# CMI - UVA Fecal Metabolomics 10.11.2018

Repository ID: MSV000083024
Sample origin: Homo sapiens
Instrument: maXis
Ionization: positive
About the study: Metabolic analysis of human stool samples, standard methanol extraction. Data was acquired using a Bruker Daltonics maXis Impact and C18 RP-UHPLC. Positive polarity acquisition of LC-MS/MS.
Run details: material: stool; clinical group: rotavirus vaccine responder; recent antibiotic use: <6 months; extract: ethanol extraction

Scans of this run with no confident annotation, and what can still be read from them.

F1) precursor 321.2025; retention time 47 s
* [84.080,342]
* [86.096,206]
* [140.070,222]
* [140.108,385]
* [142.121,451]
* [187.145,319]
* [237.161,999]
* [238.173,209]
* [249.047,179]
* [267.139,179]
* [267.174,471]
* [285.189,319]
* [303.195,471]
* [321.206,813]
Small ions: 86.096 C5H12N+, 84.080 C5H10N+. Possible markers: 86.096 (leucine or isoleucine immonium), 84.080 (lysine or pipecolate immonium).

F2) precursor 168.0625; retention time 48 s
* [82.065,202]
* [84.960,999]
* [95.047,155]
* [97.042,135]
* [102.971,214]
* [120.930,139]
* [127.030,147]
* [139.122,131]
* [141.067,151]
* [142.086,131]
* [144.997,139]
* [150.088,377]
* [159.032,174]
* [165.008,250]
Small ions: 82.065 C5H8N+.

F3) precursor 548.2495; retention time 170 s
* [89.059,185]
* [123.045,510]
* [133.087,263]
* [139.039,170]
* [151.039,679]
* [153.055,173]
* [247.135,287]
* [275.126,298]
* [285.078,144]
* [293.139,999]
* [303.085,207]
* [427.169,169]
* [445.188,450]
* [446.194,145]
Likely formula C28H34O10 ([M+NH4]+, ion C28H38NO10+).
Assigned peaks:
445.188 C24H29O8+ loss of C4H9NO2
293.139 C16H21O5+
285.078 C19H11NO2+•
153.055 C8H9O3+
151.039 C8H7O3+
139.039 C7H7O3+
133.087 C6H13O3+
89.059 C4H9O2+

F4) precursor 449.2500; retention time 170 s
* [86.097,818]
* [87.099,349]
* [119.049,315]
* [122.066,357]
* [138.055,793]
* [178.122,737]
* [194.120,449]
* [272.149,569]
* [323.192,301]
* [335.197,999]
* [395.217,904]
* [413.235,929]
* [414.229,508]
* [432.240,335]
Neutral losses: 3 H2O to 395.217. Small ions: 138.055 C7H8NO2+, 86.097 C5H12N+. Possible markers: 86.097 (leucine or isoleucine immonium).

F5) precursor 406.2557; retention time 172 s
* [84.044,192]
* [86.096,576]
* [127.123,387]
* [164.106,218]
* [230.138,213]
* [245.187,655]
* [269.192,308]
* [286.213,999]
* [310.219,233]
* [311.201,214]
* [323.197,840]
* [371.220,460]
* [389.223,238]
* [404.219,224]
Best ion formula, uncertain: C18H36N3O7+.
Assigned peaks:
371.220 C18H31N2O6+ loss of H2O + NH3
323.197 C17H27N2O4+ loss of CH9NO3
286.213 C14H28N3O3+ loss of C4H8O4
245.187 C12H25N2O3+ loss of C6H11NO4
230.138 C11H20NO4+ loss of C7H16N2O3
164.106 C10H14NO+
127.123 C7H15N2+
86.096 C5H12N+
84.044 C4H6NO+

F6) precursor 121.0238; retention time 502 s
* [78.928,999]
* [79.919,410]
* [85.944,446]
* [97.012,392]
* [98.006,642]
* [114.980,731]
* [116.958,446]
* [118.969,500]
Likely inorganic or metal-containing ion.

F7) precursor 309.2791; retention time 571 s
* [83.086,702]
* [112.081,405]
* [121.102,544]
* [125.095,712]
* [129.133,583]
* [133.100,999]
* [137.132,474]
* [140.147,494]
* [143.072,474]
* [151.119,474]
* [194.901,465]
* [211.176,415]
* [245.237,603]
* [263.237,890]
Best ion formula, uncertain: C20H37O2+.
